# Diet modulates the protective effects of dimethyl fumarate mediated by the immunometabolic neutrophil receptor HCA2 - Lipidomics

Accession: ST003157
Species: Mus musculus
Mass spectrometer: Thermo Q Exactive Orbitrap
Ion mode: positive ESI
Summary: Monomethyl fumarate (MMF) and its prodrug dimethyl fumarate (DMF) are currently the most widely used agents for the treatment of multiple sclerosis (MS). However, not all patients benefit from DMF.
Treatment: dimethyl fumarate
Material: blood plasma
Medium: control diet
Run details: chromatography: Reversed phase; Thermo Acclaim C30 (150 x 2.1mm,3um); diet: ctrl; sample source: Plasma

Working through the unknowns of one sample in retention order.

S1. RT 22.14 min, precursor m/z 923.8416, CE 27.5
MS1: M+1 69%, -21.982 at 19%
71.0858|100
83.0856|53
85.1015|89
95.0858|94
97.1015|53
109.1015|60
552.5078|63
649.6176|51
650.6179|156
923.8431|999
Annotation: Best ion formula, uncertain: C59H112NaO5+. Estimated probability 0.50.
Assigned peaks: 923.8431 C59H112NaO5+ precursor; 109.1015 C8H13+; 97.1015 C7H13+; 95.0858 C7H11+; 85.1015 C6H13+; 83.0856 C6H11+; 71.0858 C5H11+

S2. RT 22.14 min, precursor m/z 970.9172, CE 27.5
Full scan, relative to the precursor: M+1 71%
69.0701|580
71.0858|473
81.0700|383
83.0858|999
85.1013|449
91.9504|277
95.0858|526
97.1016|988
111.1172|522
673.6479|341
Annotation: Likely formula C63H116O5 ([M+NH4]+, ion C63H120NO5+). Estimated probability 0.79.
Assigned peaks: 673.6479 C45H85O3+; 111.1172 C8H15+; 97.1016 C7H13+; 95.0858 C7H11+; 85.1013 C6H13+; 83.0858 C6H11+; 81.0700 C6H9+; 71.0858 C5H11+; 69.0701 C5H9+

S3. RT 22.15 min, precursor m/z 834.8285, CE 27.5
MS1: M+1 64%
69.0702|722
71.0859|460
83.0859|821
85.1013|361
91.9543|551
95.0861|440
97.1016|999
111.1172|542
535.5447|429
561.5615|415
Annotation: By mass alone: 111.1172 C8H15+, 97.1016 C7H13+, 95.0861 C7H11+, 85.1013 C6H13+, 83.0859 C6H11+, 71.0859 C5H11+, 69.0702 C5H9+.

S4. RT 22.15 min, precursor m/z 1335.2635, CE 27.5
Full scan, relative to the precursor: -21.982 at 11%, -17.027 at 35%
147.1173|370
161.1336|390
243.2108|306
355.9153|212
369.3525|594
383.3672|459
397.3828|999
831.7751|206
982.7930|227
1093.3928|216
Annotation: By mass alone: 161.1336 C12H17+, 147.1173 C11H15+.

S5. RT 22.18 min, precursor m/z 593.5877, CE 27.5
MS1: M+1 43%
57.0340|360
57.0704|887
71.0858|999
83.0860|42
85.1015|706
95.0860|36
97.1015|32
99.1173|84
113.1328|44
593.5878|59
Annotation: Candidate ion formulas, none certain: C39H77O3+ (97% of fragment height). If right, neutral C39H76O3, [M+H]+. Under C39H77O3+: main product ions: 113.1328 C8H17+, 99.1173 C7H15+, 85.1015 C6H13+, 83.0860 C6H11+, 71.0858 C5H11+, 57.0704 C4H9+, 57.0340 C3H5O+.

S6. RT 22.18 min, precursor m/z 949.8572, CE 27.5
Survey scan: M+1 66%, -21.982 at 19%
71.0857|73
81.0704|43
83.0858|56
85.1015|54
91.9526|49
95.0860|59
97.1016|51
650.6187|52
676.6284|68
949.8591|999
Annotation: Best ion formula, uncertain: C61H114NaO5+.
Assigned peaks: 949.8591 C61H114NaO5+ precursor; 97.1016 C7H13+; 95.0860 C7H11+; 85.1015 C6H13+; 83.0858 C6H11+; 81.0704 C6H9+; 71.0857 C5H11+

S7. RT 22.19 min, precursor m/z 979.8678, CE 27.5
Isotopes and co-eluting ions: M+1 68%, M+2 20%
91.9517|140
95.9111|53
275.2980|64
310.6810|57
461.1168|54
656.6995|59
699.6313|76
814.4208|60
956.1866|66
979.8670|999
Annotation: Composition C62H116NaO6+; not identified further. Another ion of the same compound would help confirm this.

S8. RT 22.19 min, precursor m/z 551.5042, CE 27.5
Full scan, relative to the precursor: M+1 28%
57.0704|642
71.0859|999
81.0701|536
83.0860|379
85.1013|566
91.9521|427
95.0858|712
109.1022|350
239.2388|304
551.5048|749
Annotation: Best ion formula, uncertain: C35H67O4+.
Assigned peaks: 551.5048 C35H67O4+ precursor; 239.2388 C16H31O+; 109.1022 C8H13+; 95.0858 C7H11+; 85.1013 C6H13+; 83.0860 C6H11+; 81.0701 C6H9+; 71.0859 C5H11+; 57.0704 C4H9+

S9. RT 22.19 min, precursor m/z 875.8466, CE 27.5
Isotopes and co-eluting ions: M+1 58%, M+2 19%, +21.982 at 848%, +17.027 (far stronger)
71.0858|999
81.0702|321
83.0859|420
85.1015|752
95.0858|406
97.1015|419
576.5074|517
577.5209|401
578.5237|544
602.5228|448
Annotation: Best ion formula, uncertain: C57H111O5+.
Assigned peaks: 577.5209 C37H69O4+; 97.1015 C7H13+; 95.0858 C7H11+; 85.1015 C6H13+; 83.0859 C6H11+; 81.0702 C6H9+; 71.0858 C5H11+

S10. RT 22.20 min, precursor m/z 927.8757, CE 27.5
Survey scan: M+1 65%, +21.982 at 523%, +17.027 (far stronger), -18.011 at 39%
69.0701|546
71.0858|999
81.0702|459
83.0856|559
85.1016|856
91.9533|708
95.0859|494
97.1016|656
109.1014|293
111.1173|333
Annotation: Best ion formula, uncertain: C61H115O5+. Another ion of the same compound would help confirm this. Estimated probability 0.65.
Assigned peaks: 111.1173 C8H15+; 109.1014 C8H13+; 97.1016 C7H13+; 95.0859 C7H11+; 85.1016 C6H13+; 83.0856 C6H11+; 81.0702 C6H9+; 71.0858 C5H11+; 69.0701 C5H9+

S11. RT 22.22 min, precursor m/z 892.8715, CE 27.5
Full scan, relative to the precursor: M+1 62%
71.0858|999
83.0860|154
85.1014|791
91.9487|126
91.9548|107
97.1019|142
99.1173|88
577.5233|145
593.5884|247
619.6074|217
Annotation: Best ion formula, uncertain: C57H114NO5+.
Assigned peaks: 619.6074 C41H79O3+; 593.5884 C39H77O3+; 99.1173 C7H15+; 97.1019 C7H13+; 85.1014 C6H13+; 83.0860 C6H11+; 71.0858 C5H11+

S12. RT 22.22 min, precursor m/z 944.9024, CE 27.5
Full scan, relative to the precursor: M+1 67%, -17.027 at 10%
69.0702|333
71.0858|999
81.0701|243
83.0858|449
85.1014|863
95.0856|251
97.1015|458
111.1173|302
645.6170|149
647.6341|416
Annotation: Best ion formula, uncertain: C61H118NO5+.
Assigned peaks: 647.6341 C43H83O3+; 645.6170 C43H81O3+; 111.1173 C8H15+; 97.1015 C7H13+; 95.0856 C7H11+; 85.1014 C6H13+; 83.0858 C6H11+; 81.0701 C6H9+; 71.0858 C5H11+; 69.0702 C5H9+

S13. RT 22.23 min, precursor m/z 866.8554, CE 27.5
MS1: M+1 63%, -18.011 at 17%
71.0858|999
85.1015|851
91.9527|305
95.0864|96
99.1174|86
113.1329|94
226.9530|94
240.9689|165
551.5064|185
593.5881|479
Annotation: Likely formula C55H108O5 ([M+NH4]+, ion C55H112NO5+). Estimated probability 0.74.
Assigned peaks: 593.5881 C39H77O3+; 113.1329 C8H17+; 99.1174 C7H15+; 95.0864 C7H11+; 85.1015 C6H13+; 71.0858 C5H11+

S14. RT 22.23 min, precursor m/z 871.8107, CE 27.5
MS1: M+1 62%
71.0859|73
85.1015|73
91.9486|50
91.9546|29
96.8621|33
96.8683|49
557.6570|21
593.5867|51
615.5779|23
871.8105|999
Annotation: Best ion formula, uncertain: C55H108NaO5+.

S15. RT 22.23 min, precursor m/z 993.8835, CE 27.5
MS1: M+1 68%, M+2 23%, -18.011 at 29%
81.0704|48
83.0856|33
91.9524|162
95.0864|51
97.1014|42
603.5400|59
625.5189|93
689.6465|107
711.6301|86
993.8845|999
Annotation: Composition C63H118NaO6+; not identified further. Another ion of the same compound would help confirm this. Estimated probability 0.97.
Assigned peaks: 993.8845 C63H118NaO6+ precursor; 625.5189 C39H70NaO4+; 603.5400 C39H71O4+; 97.1014 C7H13+; 95.0864 C7H11+; 83.0856 C6H11+; 81.0704 C6H9+

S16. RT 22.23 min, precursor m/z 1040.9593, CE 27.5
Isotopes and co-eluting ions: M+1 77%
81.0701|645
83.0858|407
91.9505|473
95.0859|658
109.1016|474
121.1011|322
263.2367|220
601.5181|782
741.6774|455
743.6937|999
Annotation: Likely formula C67H122O6 ([M+NH4]+, ion C67H126NO6+). Estimated probability 0.90.
Assigned peaks: 743.6937 C49H91O4+; 741.6774 C49H89O4+; 601.5181 C39H69O4+; 263.2367 C18H31O+; 121.1011 C9H13+; 109.1016 C8H13+; 95.0859 C7H11+; 83.0858 C6H11+; 81.0701 C6H9+

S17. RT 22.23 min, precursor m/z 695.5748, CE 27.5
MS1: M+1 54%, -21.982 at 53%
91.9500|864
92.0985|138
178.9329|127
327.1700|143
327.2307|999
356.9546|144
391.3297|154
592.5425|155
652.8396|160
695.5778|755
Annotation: Composition C47H76NaO2+; not identified further. A better scan would help confirm this.

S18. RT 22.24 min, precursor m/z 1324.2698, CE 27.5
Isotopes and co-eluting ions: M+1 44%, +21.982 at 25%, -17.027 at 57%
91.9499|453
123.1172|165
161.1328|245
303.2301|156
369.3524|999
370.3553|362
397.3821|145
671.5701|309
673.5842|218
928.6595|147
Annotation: By mass alone: 161.1328 C12H17+, 123.1172 C9H15+.

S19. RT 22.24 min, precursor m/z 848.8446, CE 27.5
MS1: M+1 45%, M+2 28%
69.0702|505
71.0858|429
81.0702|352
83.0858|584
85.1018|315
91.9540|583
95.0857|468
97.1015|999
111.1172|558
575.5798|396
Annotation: Best ion formula, uncertain: C55H110NO4+. Another ion of the same compound would help confirm this. Estimated probability 0.65.
Assigned peaks: 575.5798 C39H75O2+; 111.1172 C8H15+; 97.1015 C7H13+; 95.0857 C7H11+; 85.1018 C6H13+; 83.0858 C6H11+; 81.0702 C6H9+; 71.0858 C5H11+; 69.0702 C5H9+

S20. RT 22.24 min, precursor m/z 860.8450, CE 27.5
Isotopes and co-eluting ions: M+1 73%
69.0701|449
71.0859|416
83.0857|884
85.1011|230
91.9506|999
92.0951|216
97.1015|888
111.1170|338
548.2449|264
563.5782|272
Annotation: By mass alone: 111.1170 C8H15+, 97.1015 C7H13+, 85.1011 C6H13+, 83.0857 C6H11+, 71.0859 C5H11+, 69.0701 C5H9+.

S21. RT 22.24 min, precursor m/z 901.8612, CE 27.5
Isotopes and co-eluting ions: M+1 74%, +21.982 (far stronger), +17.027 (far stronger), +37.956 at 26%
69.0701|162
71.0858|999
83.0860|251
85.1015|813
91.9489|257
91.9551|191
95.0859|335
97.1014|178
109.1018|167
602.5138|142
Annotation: By mass alone: 109.1018 C8H13+, 97.1014 C7H13+, 95.0859 C7H11+, 85.1015 C6H13+, 83.0860 C6H11+, 71.0858 C5H11+, 69.0701 C5H9+.

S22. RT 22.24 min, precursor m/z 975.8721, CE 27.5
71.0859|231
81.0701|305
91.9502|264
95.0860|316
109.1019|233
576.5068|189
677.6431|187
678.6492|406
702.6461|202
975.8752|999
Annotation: Best ion formula, uncertain: C63H116NaO5+. The spectrum may be mixed.
Assigned peaks: 975.8752 C63H116NaO5+ precursor; 109.1019 C8H13+; 95.0860 C7H11+; 81.0701 C6H9+; 71.0859 C5H11+

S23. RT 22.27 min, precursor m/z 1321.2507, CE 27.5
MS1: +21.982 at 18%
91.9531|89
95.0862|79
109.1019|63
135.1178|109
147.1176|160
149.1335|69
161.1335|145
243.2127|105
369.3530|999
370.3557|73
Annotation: By mass alone: 161.1335 C12H17+, 149.1335 C11H17+, 147.1176 C11H15+, 135.1178 C10H15+, 109.1019 C8H13+, 95.0862 C7H11+.

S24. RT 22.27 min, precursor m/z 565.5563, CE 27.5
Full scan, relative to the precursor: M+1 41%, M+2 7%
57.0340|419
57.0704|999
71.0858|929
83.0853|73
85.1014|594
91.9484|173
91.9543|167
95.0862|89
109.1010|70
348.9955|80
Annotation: Candidate ion formulas, none certain: C37H73O3+ (69% of fragment height). If right, neutral C37H72O3, [M+H]+. Under C37H73O3+: fragments: 109.1010 C8H13+, 95.0862 C7H11+, 85.1014 C6H13+, 83.0853 C6H11+, 71.0858 C5H11+, 57.0704 C4H9+, 57.0340 C3H5O+.

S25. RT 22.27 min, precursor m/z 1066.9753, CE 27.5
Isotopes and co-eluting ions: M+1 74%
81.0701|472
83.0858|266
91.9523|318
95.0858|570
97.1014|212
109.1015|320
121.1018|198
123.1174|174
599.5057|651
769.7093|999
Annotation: Best ion formula, uncertain: C69H128NO6+.
Assigned peaks: 769.7093 C51H93O4+; 599.5057 C39H67O4+; 123.1174 C9H15+; 121.1018 C9H13+; 109.1015 C8H13+; 97.1014 C7H13+; 95.0858 C7H11+; 83.0858 C6H11+; 81.0701 C6H9+

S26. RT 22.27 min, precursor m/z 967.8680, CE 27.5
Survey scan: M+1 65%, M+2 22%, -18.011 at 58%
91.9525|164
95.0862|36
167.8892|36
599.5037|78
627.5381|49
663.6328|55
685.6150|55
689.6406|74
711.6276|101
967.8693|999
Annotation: Best ion formula, uncertain: C61H116NaO6+. Likely class: Glycerolipids. Estimated probability 0.77.
Assigned peaks: 967.8693 C61H116NaO6+ precursor; 711.6276 C45H84NaO4+; 689.6406 C43H86NaO4+; 627.5381 C39H72NaO4+; 599.5037 C37H68NaO4+; 95.0862 C7H11+

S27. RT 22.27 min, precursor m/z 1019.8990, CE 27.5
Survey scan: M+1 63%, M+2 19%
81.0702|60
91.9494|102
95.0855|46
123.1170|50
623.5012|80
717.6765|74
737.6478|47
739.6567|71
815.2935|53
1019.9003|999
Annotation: Best ion formula, uncertain: C65H120NaO6+. Another ion of the same compound would help confirm this. Estimated probability 0.70.
Assigned peaks: 1019.9003 C65H120NaO6+ precursor; 623.5012 C39H68NaO4+; 123.1170 C9H15+; 95.0855 C7H11+; 81.0702 C6H9+

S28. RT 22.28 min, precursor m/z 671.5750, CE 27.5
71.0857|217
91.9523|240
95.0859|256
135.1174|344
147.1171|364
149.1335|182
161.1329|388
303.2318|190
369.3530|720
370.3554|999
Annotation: A weak lead: CE 18:2, C45H76O2, [M+Na]+. Another ion of the same compound would help confirm this. Estimated probability 0.56. The spectrum may be mixed.
Assigned peaks: 161.1329 C12H17+; 149.1335 C11H17+; 147.1171 C11H15+; 135.1174 C10H15+; 95.0859 C7H11+; 71.0857 C5H11+

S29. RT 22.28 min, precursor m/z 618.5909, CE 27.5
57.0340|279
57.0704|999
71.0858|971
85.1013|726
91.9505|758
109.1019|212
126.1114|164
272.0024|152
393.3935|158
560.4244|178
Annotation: By mass alone: 109.1019 C8H13+, 85.1013 C6H13+, 71.0858 C5H11+, 57.0704 C4H9+, 57.0340 C3H5O+.

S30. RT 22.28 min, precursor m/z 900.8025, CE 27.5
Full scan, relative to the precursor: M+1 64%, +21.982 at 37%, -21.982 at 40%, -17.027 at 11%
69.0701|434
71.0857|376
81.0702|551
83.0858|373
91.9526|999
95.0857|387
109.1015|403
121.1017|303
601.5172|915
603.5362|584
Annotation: Best ion formula, uncertain: C57H106NO6+. Likely class: Glycerolipids. Estimated probability 0.83.
Assigned peaks: 603.5362 C39H71O4+; 601.5172 C39H69O4+; 121.1017 C9H13+; 109.1015 C8H13+; 95.0857 C7H11+; 83.0858 C6H11+; 81.0702 C6H9+; 71.0857 C5H11+; 69.0701 C5H9+

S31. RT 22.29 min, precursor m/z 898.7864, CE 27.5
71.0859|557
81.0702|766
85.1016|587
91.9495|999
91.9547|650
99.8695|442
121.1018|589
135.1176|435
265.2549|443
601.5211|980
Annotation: Best ion formula, uncertain: C57H104NO6+. Likely class: Glycerolipids. Estimated probability 0.76. The spectrum may be mixed.
Assigned peaks: 601.5211 C39H69O4+; 265.2549 C18H33O+; 135.1176 C10H15+; 121.1018 C9H13+; 85.1016 C6H13+; 81.0702 C6H9+; 71.0859 C5H11+

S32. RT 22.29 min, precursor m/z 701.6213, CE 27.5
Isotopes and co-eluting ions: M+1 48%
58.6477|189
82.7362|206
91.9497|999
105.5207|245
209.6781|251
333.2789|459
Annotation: Composition C47H82NaO2+; not identified further. Another ion of the same compound would help confirm this. Some main peaks are unassigned, so the spectrum may be mixed.

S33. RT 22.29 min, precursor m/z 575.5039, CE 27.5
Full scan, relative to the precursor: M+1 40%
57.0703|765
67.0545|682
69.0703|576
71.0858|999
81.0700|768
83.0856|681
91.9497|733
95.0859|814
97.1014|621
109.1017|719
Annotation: Best ion formula, uncertain: C37H67O4+. This spectrum alone may not be enough to confirm it. Estimated probability 0.65.
Assigned peaks: 109.1017 C8H13+; 97.1014 C7H13+; 95.0859 C7H11+; 83.0856 C6H11+; 81.0700 C6H9+; 71.0858 C5H11+; 69.0703 C5H9+; 67.0545 C5H7+; 57.0703 C4H9+

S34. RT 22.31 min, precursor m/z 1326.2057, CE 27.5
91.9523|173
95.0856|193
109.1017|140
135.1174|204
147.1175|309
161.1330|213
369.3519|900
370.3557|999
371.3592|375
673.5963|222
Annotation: By mass alone: 161.1330 C12H17+, 147.1175 C11H15+, 135.1174 C10H15+, 109.1017 C8H13+, 95.0856 C7H11+. The spectrum may be mixed.
